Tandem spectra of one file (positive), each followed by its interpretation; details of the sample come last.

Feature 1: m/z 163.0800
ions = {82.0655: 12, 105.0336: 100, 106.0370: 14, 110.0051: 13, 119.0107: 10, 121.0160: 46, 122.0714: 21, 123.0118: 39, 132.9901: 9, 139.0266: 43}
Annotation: Unassigned. RT 5.9 min.

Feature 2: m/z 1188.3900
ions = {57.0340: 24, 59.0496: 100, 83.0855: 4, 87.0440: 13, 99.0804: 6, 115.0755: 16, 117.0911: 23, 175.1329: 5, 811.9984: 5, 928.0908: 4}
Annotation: By mass alone: 117.0911 C6H13O2+, 115.0755 C6H11O2+, 99.0804 C6H11O+, 87.0440 C4H7O2+, 59.0496 C3H7O+, 57.0340 C3H5O+. RT 6.0 min.

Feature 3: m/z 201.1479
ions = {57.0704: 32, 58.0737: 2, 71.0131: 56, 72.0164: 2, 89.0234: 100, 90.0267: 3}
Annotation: Likely formula C11H20O3 ([M+H]+, ion C11H21O3+). Estimated probability 0.88. RT 4.7 min.
Chance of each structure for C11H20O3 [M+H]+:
  octyl 3-oxopropanoate, CCCCCCCCOC(=O)CC=O (0.11)
  butyl 3-butoxyprop-2-enoate, CCCCOC=CC(=O)OCCCC (0.09)
  not listed (0.80)
Fragment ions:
  57.0704 = C4H9+ (C7H12O3 lost)
  71.0131 = C3H3O2+ (C8H18O lost)
  89.0234 = C3H5O3+ (C8H16 lost)

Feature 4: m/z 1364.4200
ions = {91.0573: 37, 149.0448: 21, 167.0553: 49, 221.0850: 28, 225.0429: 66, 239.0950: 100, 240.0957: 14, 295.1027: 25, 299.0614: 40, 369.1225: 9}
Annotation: Reads as siloxane background ion. Estimated probability 0.95. RT 6.0 min.

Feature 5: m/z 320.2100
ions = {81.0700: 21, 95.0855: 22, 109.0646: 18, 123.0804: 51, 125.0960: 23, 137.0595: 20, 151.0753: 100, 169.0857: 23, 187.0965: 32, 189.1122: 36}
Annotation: By mass alone: 125.0960 C8H13O+, 95.0855 C7H11+, 81.0700 C6H9+. RT 3.2 min.

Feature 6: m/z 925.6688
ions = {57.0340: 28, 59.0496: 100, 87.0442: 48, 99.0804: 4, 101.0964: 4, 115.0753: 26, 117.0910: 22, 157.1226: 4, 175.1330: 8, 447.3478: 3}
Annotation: By mass alone: 117.0910 C6H13O2+, 115.0753 C6H11O2+, 87.0442 C4H7O2+, 59.0496 C3H7O+, 57.0340 C3H5O+. RT 6.8 min.

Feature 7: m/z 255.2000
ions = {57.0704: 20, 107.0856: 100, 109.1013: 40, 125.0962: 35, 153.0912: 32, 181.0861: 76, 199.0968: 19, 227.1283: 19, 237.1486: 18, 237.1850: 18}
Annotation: Unassigned. RT 3.5 min.

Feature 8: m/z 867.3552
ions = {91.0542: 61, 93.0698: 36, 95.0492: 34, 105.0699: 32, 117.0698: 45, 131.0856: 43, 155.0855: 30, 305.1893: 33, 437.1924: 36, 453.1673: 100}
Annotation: By mass alone: 155.0855 C12H11+, 131.0856 C10H11+, 117.0698 C9H9+, 105.0699 C8H9+, 95.0492 C6H7O+, 93.0698 C7H9+, 91.0542 C7H7+. Commonly read as 91.0542 (benzyl or tropylium), though other structures fit. RT 3.7 min.

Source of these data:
Organism: Homo sapiens
Instrument: Q Exactive
Study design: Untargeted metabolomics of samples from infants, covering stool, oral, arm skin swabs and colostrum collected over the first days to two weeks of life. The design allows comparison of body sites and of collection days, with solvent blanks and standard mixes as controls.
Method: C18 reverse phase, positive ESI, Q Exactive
Extract: ethanol-water (9:1)
Time: day 4
Material: oral cavity swab
